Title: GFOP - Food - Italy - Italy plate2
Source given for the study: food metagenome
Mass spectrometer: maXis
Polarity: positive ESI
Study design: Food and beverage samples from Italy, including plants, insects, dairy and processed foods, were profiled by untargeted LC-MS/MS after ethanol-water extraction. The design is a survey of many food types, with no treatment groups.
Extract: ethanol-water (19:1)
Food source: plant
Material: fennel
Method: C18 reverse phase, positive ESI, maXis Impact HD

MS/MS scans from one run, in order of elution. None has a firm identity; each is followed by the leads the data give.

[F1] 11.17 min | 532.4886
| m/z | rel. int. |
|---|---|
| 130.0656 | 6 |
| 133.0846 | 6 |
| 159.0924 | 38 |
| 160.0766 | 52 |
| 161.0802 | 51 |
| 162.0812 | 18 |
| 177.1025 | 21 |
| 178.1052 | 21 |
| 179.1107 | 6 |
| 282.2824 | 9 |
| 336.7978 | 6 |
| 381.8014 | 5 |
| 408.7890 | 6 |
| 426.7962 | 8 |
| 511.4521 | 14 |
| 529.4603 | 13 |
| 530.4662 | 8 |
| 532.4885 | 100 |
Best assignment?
Fragments with one fitting formula: 159.0924 C10H11N2+, 130.0656 C9H8N+. Often a marker: 159.0924 (tryptophan immonium); isomers are possible. No formula scored well. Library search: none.

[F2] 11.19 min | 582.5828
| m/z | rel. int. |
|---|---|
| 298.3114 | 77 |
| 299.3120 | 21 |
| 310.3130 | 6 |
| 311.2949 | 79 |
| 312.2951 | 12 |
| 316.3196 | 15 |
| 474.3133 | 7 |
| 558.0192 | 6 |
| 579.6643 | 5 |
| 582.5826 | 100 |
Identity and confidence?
Ion formula C37H76NO3+; adduct and structure open. A better scan would help confirm this.

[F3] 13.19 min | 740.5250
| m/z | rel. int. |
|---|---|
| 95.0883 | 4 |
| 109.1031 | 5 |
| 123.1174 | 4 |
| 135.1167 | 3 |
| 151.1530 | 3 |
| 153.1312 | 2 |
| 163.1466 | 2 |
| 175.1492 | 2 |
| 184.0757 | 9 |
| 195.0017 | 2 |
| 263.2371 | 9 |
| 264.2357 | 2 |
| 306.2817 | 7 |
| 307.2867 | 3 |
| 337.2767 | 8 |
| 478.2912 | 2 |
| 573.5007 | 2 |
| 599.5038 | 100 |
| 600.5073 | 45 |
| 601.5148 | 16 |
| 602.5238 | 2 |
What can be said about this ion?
Ion formula C41H75NO8P+; adduct and structure open.
